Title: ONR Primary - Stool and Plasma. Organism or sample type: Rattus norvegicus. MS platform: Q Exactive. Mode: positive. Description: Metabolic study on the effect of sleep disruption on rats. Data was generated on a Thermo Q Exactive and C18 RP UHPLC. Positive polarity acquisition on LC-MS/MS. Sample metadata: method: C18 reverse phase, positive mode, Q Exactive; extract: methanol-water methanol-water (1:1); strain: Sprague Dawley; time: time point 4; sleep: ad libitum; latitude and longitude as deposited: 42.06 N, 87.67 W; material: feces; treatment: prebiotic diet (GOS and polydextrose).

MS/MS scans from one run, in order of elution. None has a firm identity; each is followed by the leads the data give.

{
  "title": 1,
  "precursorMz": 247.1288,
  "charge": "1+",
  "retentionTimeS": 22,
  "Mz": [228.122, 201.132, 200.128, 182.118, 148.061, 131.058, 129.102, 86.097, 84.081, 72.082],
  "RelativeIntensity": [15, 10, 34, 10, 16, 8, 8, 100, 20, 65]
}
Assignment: [M+H]+ of C10H18N2O5; a weak lead is aspartylleucine, CC(C)CC(NC(=O)C(N)CC(=O)O)C(=O)O or something close to it. Estimated probability 0.58.
Peak assignments: 72.082 C4H10N+ loss of C6H9NO5; 84.081 C5H10N+ loss of C5H9NO5; 86.097 C5H12N+ loss of C5H7NO5; 129.102 C6H13N2O+ loss of C4H6O4; 148.061 C5H10NO4+ loss of C5H9NO

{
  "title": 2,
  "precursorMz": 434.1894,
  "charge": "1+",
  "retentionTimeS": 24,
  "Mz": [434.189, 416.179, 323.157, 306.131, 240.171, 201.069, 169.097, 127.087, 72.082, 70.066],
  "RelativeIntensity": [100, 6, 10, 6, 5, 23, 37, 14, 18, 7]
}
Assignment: Likely formula C17H31N5O4S2 ([M+H]+, ion C17H32N5O4S2+). Estimated probability 0.87.
Peak assignments: 70.066 C4H8N+; 72.082 C4H10N+; 127.087 C6H11N2O+; 169.097 C8H13N2O2+; 240.171 C12H22N3O2+ loss of C5H10N2O2S2; 306.131 C12H24N3O2S2+ loss of C5H8N2O2; 323.157 C12H27N4O2S2+ loss of C5H5NO2; 416.179 C17H30N5O3S2+ loss of H2O; 434.189 precursor

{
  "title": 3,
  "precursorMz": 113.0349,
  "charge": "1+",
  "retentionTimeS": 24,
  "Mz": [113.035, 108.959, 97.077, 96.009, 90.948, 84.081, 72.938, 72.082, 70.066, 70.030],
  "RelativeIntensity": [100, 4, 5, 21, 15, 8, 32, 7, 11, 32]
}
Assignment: Likely Uracil, O=c1cc[nH]c(=O)[nH]1 (C4H4N2O2, [M+H]+).

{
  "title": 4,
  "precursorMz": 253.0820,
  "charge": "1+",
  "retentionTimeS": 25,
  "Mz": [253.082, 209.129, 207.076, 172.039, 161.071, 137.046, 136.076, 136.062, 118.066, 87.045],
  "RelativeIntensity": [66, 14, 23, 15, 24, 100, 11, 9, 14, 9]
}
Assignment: The ion is C11H13N2O5+. A better scan would help confirm this.

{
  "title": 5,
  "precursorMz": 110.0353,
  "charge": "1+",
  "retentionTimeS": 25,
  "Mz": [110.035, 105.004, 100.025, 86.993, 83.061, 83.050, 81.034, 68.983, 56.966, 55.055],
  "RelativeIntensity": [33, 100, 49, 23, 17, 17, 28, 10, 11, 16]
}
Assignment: Ion formula probably C4H4N3O+. May be an in-source fragment. Some main peaks are unassigned, so the spectrum may be mixed.

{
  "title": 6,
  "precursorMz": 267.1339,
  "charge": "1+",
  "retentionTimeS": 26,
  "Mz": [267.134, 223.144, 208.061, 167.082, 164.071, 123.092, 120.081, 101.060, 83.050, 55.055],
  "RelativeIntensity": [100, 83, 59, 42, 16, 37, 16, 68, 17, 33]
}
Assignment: Ion formula probably C13H19N2O4+. A better scan would help confirm this. Estimated probability 0.81.
Peak assignments: 55.055 C4H7+; 83.050 C5H7O+ loss of C8H12N2O3; 101.060 C5H9O2+ loss of C8H10N2O2; 120.081 C8H10N+ loss of C5H9NO4; 123.092 C7H11N2+ loss of C6H8O4; 164.071 C9H10NO2+ loss of C4H9NO2; 167.082 C8H11N2O2+ loss of C5H8O2; 208.061 C10H10NO4+ loss of C3H9N; 223.144 C12H19N2O2+ loss of CO2; 267.134 precursor

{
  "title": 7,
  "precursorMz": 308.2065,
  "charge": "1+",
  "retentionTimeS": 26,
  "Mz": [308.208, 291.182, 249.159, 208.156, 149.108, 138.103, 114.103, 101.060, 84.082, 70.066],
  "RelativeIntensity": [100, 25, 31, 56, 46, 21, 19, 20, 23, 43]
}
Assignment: Precursor loses NH3 to 291.182. By mass alone: 149.108 C9H13N2+, 138.103 C7H12N3+, 101.060 C5H9O2+, 84.082 C5H10N+, 70.066 C4H8N+. Often a marker: 84.082 (lysine or pipecolate immonium), 70.066 (proline immonium); isomers are possible. No confident formula. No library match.

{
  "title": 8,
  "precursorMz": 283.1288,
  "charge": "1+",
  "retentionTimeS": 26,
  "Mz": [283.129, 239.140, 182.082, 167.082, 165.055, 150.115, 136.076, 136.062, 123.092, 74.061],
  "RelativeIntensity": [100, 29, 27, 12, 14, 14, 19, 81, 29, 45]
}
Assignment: The ion is C13H19N2O5+. Class: Carboxylic acids and derivatives. Estimated probability 0.99.
Peak assignments: 74.061 C3H8NO+; 123.092 C7H11N2+ loss of C6H8O5; 136.076 C8H10NO+ loss of C5H9NO4; 150.115 C9H14N2+•; 165.055 C9H9O3+ loss of C4H10N2O2; 167.082 C8H11N2O2+ loss of C5H8O3; 182.082 C9H12NO3+ loss of C4H7NO2; 239.140 C12H19N2O3+ loss of CO2; 283.129 precursor

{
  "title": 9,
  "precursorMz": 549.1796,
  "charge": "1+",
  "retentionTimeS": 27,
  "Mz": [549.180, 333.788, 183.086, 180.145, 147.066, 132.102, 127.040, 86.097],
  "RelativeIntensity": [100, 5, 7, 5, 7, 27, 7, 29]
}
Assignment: By mass alone: 132.102 C6H14NO2+, 127.040 C6H7O3+, 86.097 C5H12N+. Often a marker: 86.097 (leucine or isoleucine immonium); isomers are possible. No confident formula. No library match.

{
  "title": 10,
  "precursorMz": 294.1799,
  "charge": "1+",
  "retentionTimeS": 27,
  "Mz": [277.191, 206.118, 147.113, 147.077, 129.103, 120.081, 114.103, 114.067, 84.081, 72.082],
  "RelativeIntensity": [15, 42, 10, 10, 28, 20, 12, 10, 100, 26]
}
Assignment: [M+H]+ of C15H23N3O3; a weak lead is Lysylphenylalanine, NCCCCC(N)C(=O)NC(Cc1ccccc1)C(=O)O or something close to it. Estimated probability 0.60.
Possible structures for C15H23N3O3 [M+H]+ (probability): Lysylphenylalanine, NCCCCC(N)C(=O)NC(Cc1ccccc1)C(=O)O, p=60%; phenylalanyllysine, NCCCCC(NC(=O)C(N)Cc1ccccc1)C(=O)O, p=8%; none of these, p=32%
Peak assignments: 72.082 C4H10N+; 84.081 C5H10N+; 114.067 C4H8N3O+ loss of C11H16O2; 114.103 C5H12N3+ loss of C10H12O3; 120.081 C8H10N+ loss of C7H14N2O3; 129.103 C6H13N2O+ loss of C9H11NO2; 147.077 C5H11N2O3+ loss of C10H13N; 147.113 C6H15N2O2+ loss of C9H9NO; 206.118 C12H16NO2+ loss of C3H8N2O

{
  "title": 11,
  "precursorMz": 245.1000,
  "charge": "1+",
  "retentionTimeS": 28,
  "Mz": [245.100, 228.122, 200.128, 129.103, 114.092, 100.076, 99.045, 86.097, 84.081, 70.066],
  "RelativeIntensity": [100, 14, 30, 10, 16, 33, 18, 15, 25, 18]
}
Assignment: By mass alone: 129.103 C6H13N2O+, 114.092 C6H12NO+, 100.076 C5H10NO+, 86.097 C5H12N+, 84.081 C5H10N+, 70.066 C4H8N+. Often a marker: 86.097 (leucine or isoleucine immonium), 84.081 (lysine or pipecolate immonium), 70.066 (proline immonium); isomers are possible. No confident formula. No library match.

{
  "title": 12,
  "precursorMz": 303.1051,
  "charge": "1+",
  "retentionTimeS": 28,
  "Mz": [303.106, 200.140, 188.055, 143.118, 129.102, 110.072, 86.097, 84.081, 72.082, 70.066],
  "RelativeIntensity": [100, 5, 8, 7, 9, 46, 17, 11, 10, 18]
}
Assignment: By mass alone: 110.072 C5H8N3+, 86.097 C5H12N+, 84.081 C5H10N+, 72.082 C4H10N+, 70.066 C4H8N+. Often a marker: 110.072 (histidine immonium), 86.097 (leucine or isoleucine immonium), 84.081 (lysine or pipecolate immonium); isomers are possible. No confident formula. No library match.

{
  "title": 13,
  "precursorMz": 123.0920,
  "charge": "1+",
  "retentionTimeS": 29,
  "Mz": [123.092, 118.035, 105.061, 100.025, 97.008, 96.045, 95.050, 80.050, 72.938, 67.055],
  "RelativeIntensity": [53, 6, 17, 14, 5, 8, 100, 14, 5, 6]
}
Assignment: Ion formula probably C7H11N2+. This spectrum alone may not be enough to confirm it.

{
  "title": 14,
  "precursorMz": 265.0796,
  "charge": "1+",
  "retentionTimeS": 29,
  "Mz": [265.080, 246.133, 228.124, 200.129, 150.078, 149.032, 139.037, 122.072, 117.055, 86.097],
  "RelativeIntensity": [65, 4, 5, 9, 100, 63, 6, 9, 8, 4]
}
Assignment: Likely Thymidine, Cc1cn(C2CC(O)C(CO)O2)c(=O)[nH]c1=O (C10H14N2O5, [M+Na]+). Class: Pyrimidine nucleosides. Estimated probability 0.70.
Possible structures for C10H14N2O5 [M+Na]+ (probability): Thymidine, Cc1cn(C2CC(O)C(CO)O2)c(=O)[nH]c1=O, p=70%; CC=C1C(=O)NC(=O)N1C1CC(O)C(CO)O1, p=4%; CC(=O)C1=NC(=O)N(C2CC(O)C(CO)O2)C1, p=4%; none of these, p=22%
Peak assignments: 86.097 C5H12N+ loss of C5H2NNaO5; 117.055 C5H9O3+ loss of C5H5N2NaO2; 139.037 C5H8NaO3+ loss of C5H6N2O2; 149.032 C5H6N2NaO2+ loss of C5H8O3; 265.080 precursor

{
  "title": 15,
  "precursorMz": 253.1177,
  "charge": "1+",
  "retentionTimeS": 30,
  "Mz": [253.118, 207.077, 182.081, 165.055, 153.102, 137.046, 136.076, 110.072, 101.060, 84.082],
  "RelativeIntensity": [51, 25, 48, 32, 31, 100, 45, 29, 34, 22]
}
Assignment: Ion formula probably C12H17N2O4+. Estimated probability 0.69.
Possible structures for C12H16N2O4 [M+H]+ (probability): CC(N)C(=O)NC(Cc1ccc(O)cc1)C(=O)O, p=24%; H-Beta-Ala-Tyr-OH, NCCC(=O)NC(Cc1ccc(O)cc1)C(=O)O, p=4%; none of these, p=72%
Peak assignments: 84.082 C5H10N+ loss of C7H7NO4; 101.060 C5H9O2+ loss of C7H8N2O2; 136.076 C8H10NO+ loss of C4H7NO3; 153.102 C8H13N2O+ loss of C4H4O3; 165.055 C9H9O3+ loss of C3H8N2O; 182.081 C9H12NO3+ loss of C3H5NO; 207.077 C10H11N2O3+ loss of C2H6O; 253.118 precursor

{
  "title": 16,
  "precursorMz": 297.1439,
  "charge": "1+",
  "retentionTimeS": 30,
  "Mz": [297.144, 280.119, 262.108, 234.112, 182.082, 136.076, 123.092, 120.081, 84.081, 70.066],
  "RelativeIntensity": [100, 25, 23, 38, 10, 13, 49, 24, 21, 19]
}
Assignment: Likely formula C14H20N2O5 ([M+H]+, ion C14H21N2O5+). A better scan would help confirm this. Estimated probability 0.78.
Possible structures for C14H20N2O5 [M+H]+ (probability): CC(=O)NC(CCCCn1cc(O)c(=O)cc1C)C(=O)O (in silico), p=7%; CC(=O)NC(CCCCn1ccc(=O)c(O)c1C)C(=O)O (in silico), p=3%; none of these, p=90%
Peak assignments: 70.066 C4H8N+; 84.081 C5H10N+; 120.081 C8H10N+ loss of C6H11NO5; 123.092 C7H11N2+ loss of C7H10O5; 136.076 C8H10NO+ loss of C6H11NO4; 182.082 C9H12NO3+ loss of C5H9NO2; 234.112 C13H16NO3+ loss of CH5NO2; 262.108 C14H16NO4+ loss of H2O + NH3; 280.119 C14H18NO5+ loss of NH3; 297.144 precursor

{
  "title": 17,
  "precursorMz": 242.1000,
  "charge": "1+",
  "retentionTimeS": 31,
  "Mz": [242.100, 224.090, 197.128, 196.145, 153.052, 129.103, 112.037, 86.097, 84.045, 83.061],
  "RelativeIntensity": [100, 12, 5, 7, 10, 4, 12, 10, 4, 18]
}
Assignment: Likely pantothenic acid, CC(C)(CO)C(O)C(=O)NCCC(=O)O (C9H17NO5, [M+Na]+). Class: Organooxygen compounds. Estimated probability 0.85.
Possible structures for C9H17NO5 [M+Na]+ (probability): pantothenic acid, CC(C)(CO)C(O)C(=O)NCCC(=O)O, p=85%; none of these, p=15%
Peak assignments: 84.045 C4H6NO+ loss of C5H11NaO4; 86.097 C5H12N+ loss of C4H5NaO5; 112.037 C3H7NNaO2+ loss of C6H10O3; 153.052 C6H10NaO3+ loss of C3H7NO2; 224.090 C9H15NNaO4+ loss of H2O; 242.100 precursor

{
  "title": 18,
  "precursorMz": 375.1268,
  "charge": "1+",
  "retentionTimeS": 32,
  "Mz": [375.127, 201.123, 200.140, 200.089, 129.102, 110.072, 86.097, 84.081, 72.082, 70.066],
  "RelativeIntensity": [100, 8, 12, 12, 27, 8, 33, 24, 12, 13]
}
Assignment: By mass alone: 129.102 C6H13N2O+, 110.072 C5H8N3+, 86.097 C5H12N+, 84.081 C5H10N+, 72.082 C4H10N+, 70.066 C4H8N+. Often a marker: 110.072 (histidine immonium), 86.097 (leucine or isoleucine immonium), 84.081 (lysine or pipecolate immonium); isomers are possible. No confident formula. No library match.

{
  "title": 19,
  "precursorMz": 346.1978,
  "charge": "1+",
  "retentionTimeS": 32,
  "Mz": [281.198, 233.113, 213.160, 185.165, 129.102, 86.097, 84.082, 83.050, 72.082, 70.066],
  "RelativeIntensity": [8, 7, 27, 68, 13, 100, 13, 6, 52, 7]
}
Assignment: [M+H]+ of C15H27N3O6; a weak lead is Leu-Asp-Val, CC(C)CC(N)C(=O)NC(CC(=O)O)C(=O)NC(C(=O)O)C(C)C or something close to it. Estimated probability 0.51.
Peak assignments: 70.066 C4H8N+; 72.082 C4H10N+; 83.050 C5H7O+; 84.082 C5H10N+; 86.097 C5H12N+; 129.102 C6H13N2O+; 185.165 C10H21N2O+ loss of C5H7NO5; 213.160 C11H21N2O2+ loss of C4H7NO4; 233.113 C9H17N2O5+ loss of C6H11NO

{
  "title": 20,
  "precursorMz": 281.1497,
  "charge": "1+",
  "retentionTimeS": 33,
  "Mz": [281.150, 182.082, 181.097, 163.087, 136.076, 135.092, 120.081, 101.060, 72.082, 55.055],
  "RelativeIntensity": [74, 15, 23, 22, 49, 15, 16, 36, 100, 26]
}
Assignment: [M+H]+ of C14H20N2O4; a weak lead is Val-Tyr, CC(C)C(N)C(=O)NC(Cc1ccc(O)cc1)C(=O)O or something close to it. Estimated probability 0.55.
Possible structures for C14H20N2O4 [M+H]+ (probability): Val-Tyr, CC(C)C(N)C(=O)NC(Cc1ccc(O)cc1)C(=O)O, p=55%; none of these, p=45%
Peak assignments: 55.055 C4H7+; 72.082 C4H10N+; 101.060 C5H9O2+ loss of C9H12N2O2; 120.081 C8H10N+ loss of C6H11NO4; 135.092 C8H11N2+ loss of C6H10O4; 136.076 C8H10NO+ loss of C6H11NO3; 163.087 C9H11N2O+ loss of C5H10O3; 181.097 C9H13N2O2+ loss of C5H8O2; 182.082 C9H12NO3+ loss of C5H9NO; 281.150 precursor

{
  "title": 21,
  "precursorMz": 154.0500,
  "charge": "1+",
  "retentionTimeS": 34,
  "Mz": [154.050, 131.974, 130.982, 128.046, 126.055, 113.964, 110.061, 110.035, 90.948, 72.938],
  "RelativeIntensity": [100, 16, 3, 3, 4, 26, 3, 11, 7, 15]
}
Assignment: Ion formula probably C7H8NO3+. A better scan would help confirm this.

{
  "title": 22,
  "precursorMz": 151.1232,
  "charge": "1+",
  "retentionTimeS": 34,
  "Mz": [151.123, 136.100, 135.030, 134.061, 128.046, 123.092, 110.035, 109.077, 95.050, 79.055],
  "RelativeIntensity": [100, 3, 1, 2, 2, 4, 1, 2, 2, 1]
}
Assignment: Likely formula C9H14N2 ([M+H]+, ion C9H15N2+). Class: Diazines. Estimated probability 0.71.
Possible structures for C9H14N2 [M+H]+ (probability): Diethylmethyl pyrazine, CCc1ncc(C)nc1CC, p=47%; 3,5-diethyl-2-methylpyrazine, CCc1cnc(C)c(CC)n1, p=9%; 2-ethyl-3,5,6-trimethylpyrazine, CCc1nc(C)c(C)nc1C, p=7%; none of these, p=37%
Peak assignments: 79.055 C6H7+ loss of C3H8N2; 109.077 C6H9N2+ loss of C3H6; 123.092 C7H11N2+ loss of C2H4; 136.100 C8H12N2+•; 151.123 precursor

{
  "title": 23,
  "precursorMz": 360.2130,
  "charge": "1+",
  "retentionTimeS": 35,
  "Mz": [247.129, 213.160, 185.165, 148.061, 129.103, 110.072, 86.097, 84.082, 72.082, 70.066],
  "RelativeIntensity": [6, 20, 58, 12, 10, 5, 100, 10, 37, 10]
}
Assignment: [M+H]+ of C16H29N3O6; a weak lead is Ile-Val-Glu, CCC(C)C(N)C(=O)NC(C(=O)NC(CCC(=O)O)C(=O)O)C(C)C or something close to it. Class: Polypeptides. Estimated probability 0.51.
Possible structures for C16H29N3O6 [M+H]+ (probability): Leu-Val-Glu, CC(C)CC(N)C(=O)NC(C(=O)NC(CCC(=O)O)C(=O)O)C(C)C, p=18%; Ile-Val-Glu, CCC(C)C(N)C(=O)NC(C(=O)NC(CCC(=O)O)C(=O)O)C(C)C, p=9%; Val-Leu-Glu, CC(C)CC(NC(=O)C(N)C(C)C)C(=O)NC(CCC(=O)O)C(=O)O, p=4%; none of these, p=69%
Peak assignments: 70.066 C4H8N+; 72.082 C4H10N+; 84.082 C5H10N+; 86.097 C5H12N+; 110.072 C5H8N3+; 129.103 C6H13N2O+; 148.061 C5H10NO4+; 185.165 C10H21N2O+ loss of C6H9NO5; 213.160 C11H21N2O2+ loss of C5H9NO4; 247.129 C10H19N2O5+ loss of C6H11NO

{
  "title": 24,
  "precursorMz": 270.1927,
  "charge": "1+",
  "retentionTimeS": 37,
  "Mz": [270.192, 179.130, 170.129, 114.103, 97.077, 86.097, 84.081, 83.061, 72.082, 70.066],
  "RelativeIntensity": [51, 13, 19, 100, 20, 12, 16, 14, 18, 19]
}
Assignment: Ion formula probably C12H24N5O2+. Class: Carboxylic acids and derivatives. Estimated probability 0.79.
Peak assignments: 70.066 C4H8N+; 72.082 C4H10N+ loss of C8H14N4O2; 83.061 C4H7N2+ loss of C8H17N3O2; 84.081 C5H10N+ loss of C7H14N4O2; 86.097 C5H12N+ loss of C7H12N4O2; 97.077 C5H9N2+ loss of C7H15N3O2; 114.103 C5H12N3+ loss of C7H12N2O2; 170.129 C8H16N3O+ loss of C4H8N2O; 179.130 C9H15N4+ loss of C3H9NO2; 270.192 precursor

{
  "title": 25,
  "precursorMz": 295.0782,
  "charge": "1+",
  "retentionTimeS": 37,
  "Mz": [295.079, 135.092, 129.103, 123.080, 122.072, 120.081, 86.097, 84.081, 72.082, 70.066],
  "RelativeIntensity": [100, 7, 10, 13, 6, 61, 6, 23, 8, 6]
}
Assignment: Ion formula probably C10H19N2O4S2+. Another ion of the same compound would help confirm this. Estimated probability 0.63.
Peak assignments: 70.066 C4H8N+; 72.082 C4H10N+; 84.081 C5H10N+; 86.097 C5H12N+; 120.081 C8H10N+ loss of C2H9NO4S2; 122.072 C8H10O+•; 129.103 C6H13N2O+ loss of C4H6O3S2; 135.092 C8H11N2+ loss of C2H8O4S2; 295.079 precursor

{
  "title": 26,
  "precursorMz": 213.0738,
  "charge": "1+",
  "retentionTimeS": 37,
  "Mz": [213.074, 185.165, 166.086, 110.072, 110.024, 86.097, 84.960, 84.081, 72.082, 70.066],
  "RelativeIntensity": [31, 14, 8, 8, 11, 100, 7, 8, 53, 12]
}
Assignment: By mass alone: 70.066 C4H8N+. No confident formula. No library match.

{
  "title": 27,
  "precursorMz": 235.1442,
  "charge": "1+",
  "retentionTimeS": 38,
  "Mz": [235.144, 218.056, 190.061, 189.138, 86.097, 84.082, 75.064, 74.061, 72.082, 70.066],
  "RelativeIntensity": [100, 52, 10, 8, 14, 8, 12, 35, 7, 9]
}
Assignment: Ion formula probably C13H19N2O2+. Another ion of the same compound would help confirm this.

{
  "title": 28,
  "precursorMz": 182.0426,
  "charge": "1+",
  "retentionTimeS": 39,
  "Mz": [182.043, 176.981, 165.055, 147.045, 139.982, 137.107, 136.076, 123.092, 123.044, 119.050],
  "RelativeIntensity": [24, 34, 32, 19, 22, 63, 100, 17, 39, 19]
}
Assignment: No confident formula. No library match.

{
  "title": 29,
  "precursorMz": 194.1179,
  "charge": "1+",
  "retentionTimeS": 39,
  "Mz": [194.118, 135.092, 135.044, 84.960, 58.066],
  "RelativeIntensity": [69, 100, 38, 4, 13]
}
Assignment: Ion formula probably C11H16NO2+.

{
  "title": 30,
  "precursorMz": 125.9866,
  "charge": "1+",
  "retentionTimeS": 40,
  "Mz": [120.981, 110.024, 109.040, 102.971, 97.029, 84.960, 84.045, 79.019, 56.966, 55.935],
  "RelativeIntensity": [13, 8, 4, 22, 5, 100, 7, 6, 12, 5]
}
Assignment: Probably not a sample metabolite as such: calcium adduct ion, CaC3H4NO2+. Estimated probability 0.65.
